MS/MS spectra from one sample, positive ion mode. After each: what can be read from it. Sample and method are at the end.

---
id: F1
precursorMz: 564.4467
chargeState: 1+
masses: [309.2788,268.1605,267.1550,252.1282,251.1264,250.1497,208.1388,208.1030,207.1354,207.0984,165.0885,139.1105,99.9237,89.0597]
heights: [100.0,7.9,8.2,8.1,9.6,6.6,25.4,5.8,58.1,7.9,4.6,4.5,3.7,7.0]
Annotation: [M+NH4]+ of C30H58O8; a weak lead is CCCCCCCCC=CCCCCCCCC(=O)OCCOCCOCCOCCOCCOCCO or something close to it. Estimated probability 0.61. RT 6.8 min.
Structure candidates for C30H58O8 [M+NH4]+, most likely first: CCCCCCCCC=CCCCCCCCC(=O)OCCOCCOCCOCCOCCOCCO: 0.61; none of these: 0.39
Fragment ions: 309.2788 = C20H37O2+

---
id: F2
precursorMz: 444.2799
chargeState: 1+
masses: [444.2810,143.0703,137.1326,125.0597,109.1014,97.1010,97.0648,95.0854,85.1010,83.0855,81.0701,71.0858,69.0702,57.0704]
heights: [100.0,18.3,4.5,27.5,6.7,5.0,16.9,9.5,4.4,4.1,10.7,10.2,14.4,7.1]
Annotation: Tentative composition C25H40NaO5+. The selected precursor is its M+1 isotope peak. Estimated probability 0.57. RT 7.1 min.

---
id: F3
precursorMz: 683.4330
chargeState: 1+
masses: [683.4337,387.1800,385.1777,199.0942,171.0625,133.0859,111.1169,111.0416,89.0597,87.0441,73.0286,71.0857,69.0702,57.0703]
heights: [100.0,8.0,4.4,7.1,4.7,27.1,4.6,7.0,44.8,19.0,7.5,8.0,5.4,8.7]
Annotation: Likely formula C35H64O11 ([M+Na]+, ion C35H64NaO11+). Estimated probability 0.77. RT 5.7 min.
Structure candidates for C35H64O11 [M+Na]+, most likely first: CCCCCCC(C)(C)c1ccc(OCCOCCOCCOCCOCCOCCOCCOCCOCCOCCO)cc1: 0.13; CCCCCCCCCc1ccc(OCCOCCOCCOCCOCCOCCOCCOCCOCCOCCO)cc1: 0.08; none of these: 0.79
Fragment ions: 683.4337 = precursor; 199.0942 = C8H16NaO4+; 171.0625 = C6H12NaO4+; 133.0859 = C6H13O3+; 111.1169 = C8H15+; 111.0416 = C4H8NaO2+; 89.0597 = C4H9O2+; 87.0441 = C4H7O2+; 73.0286 = C3H5O2+; 71.0857 = C5H11+; 69.0702 = C5H9+; 57.0703 = C4H9+

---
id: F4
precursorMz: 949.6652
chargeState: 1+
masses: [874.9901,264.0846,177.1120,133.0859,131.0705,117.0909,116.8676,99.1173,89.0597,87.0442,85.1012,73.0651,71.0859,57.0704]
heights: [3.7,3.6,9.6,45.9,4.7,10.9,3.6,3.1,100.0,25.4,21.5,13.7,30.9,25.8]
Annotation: Likely formula C47H96O18 ([M+H]+, ion C47H97O18+). Estimated probability 0.86. RT 5.8 min.
Structure candidates for C47H96O18 [M+H]+, most likely first: CCCCCCCCCCCCCOCCOCCOCCOCCOCCOCCOCCOCCOCCOCCOCCOCCOCCOCCOCCOCCOCCO: 0.25; CC(C)CCCCCCCCCCOCCOCCOCCOCCOCCOCCOCCOCCOCCOCCOCCOCCOCCOCCOCCOCCOCCO: 0.12; none of these: 0.63
Fragment ions: 177.1120 = C8H17O4+; 133.0859 = C6H13O3+; 131.0705 = C6H11O3+; 117.0909 = C6H13O2+; 89.0597 = C4H9O2+; 87.0442 = C4H7O2+; 85.1012 = C6H13+; 73.0651 = C4H9O+; 71.0859 = C5H11+; 57.0704 = C4H9+

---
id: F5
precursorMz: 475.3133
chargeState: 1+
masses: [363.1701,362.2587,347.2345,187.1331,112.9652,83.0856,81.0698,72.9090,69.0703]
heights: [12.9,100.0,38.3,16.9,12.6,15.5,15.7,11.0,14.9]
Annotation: Low-mass fragments fit 83.0856 C6H11+, 81.0698 C6H9+, 69.0703 C5H9+. RT 6.6 min.

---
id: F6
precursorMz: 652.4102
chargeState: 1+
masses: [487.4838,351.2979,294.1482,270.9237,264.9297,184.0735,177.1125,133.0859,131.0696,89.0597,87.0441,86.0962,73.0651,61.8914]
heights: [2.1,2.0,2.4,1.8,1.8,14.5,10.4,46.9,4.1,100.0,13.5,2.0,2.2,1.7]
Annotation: Likely HO-PEG14-OH, OCCOCCOCCOCCOCCOCCOCCOCCOCCOCCOCCOCCOCCOCCO (C28H58O15, [M+NH4]+). Likely class: Organooxygen compounds. Estimated probability 0.84. RT 5.9 min.
Structure candidates for C28H58O15 [M+NH4]+, most likely first: HO-PEG14-OH, OCCOCCOCCOCCOCCOCCOCCOCCOCCOCCOCCOCCOCCOCCO: 0.84; none of these: 0.16
Fragment ions: 184.0735 = C9H12O4+•; 177.1125 = C8H17O4+; 133.0859 = C6H13O3+; 131.0696 = C6H11O3+; 89.0597 = C4H9O2+; 87.0441 = C4H7O2+

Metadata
Organism: Homo sapiens
Instrument: Q Exactive
Extract: ethanol-water (1:1)
Time: day 16
Material: nasal cavity swab
Clinical group: Staphylococcus aureus device infection
Method: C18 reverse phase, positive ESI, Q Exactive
Treatment: bacteriophage therapy with antibiotics
Study: Bacteriophage
Accession: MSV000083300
